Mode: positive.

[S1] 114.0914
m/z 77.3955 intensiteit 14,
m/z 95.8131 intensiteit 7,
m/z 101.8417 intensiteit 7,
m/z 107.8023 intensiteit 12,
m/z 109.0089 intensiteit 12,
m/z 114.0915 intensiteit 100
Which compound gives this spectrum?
Ion formula C6H12NO+; adduct and structure open. A better scan would help confirm this. Retention 5.2 min.

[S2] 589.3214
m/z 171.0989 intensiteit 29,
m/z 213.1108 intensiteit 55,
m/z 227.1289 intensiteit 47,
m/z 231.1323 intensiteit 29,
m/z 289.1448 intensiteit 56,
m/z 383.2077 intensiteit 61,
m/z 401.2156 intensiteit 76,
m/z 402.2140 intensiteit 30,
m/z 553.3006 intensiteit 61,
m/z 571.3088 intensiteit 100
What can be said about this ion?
Ion formula C29H49O12+; adduct and structure open. A better scan would help confirm this. Retention 5.2 min.

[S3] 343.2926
m/z 131.0860 intensiteit 7 C10H11+,
m/z 163.0738 intensiteit 12 C10H11O2+,
m/z 226.2108 intensiteit 12,
m/z 240.2308 intensiteit 100 C15H30NO+,
m/z 241.2341 intensiteit 15,
m/z 242.2389 intensiteit 8,
m/z 277.2122 intensiteit 8,
m/z 295.2290 intensiteit 6,
m/z 325.2265 intensiteit 8,
m/z 343.2910 intensiteit 15 precursor
Which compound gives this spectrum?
Tentative composition C19H39N2O3+. Retention 5.3 min.

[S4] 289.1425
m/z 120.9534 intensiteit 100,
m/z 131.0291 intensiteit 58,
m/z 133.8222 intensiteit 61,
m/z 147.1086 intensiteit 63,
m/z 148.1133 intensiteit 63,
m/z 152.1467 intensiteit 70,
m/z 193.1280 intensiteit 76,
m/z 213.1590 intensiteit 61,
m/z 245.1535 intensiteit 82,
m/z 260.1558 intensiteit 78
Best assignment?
Tentative composition C17H21O4+. Some main peaks are unassigned, so the spectrum may be mixed. Retention 5.3 min.

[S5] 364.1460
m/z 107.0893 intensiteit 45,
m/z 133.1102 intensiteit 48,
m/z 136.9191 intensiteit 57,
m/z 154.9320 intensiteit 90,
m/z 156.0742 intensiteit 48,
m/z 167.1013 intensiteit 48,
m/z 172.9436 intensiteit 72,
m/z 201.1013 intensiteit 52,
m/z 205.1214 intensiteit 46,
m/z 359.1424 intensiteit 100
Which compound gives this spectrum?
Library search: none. No confident formula. Retention 5.3 min.

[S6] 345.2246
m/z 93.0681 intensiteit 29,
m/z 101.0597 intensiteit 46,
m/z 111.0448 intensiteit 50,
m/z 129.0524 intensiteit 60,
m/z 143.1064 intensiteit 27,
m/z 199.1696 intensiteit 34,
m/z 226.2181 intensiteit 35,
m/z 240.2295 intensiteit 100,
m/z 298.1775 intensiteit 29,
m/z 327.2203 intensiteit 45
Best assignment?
Ion formula C18H33O6+; adduct and structure open. A better scan would help confirm this. Some main peaks are unassigned, so the spectrum may be mixed. Retention 5.3 min.

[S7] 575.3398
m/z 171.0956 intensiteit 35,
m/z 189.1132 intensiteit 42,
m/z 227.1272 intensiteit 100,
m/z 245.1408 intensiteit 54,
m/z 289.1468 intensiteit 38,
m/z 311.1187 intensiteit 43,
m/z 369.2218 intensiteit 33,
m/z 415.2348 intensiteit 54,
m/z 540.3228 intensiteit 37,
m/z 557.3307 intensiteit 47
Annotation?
Ion formula C29H51O11+; adduct and structure open. A better scan would help confirm this. Some main peaks are unassigned, so the spectrum may be mixed. Retention 5.3 min.

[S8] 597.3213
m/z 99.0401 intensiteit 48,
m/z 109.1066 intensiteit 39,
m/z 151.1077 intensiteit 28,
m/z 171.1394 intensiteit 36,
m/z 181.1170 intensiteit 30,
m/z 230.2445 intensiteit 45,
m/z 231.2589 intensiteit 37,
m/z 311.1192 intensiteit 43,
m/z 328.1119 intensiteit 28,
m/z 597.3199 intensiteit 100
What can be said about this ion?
Tentative composition C29H50NaO11+. This ion alone may not settle the call. Some main peaks are unassigned, so the spectrum may be mixed. Retention 5.3 min.

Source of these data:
Sample origin: Homo sapiens
MS platform: maXis
Method: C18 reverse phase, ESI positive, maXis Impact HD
Extract: ethanol-water (1:1)
Material: skin swab, middle finger
Clinical group: healthy
Data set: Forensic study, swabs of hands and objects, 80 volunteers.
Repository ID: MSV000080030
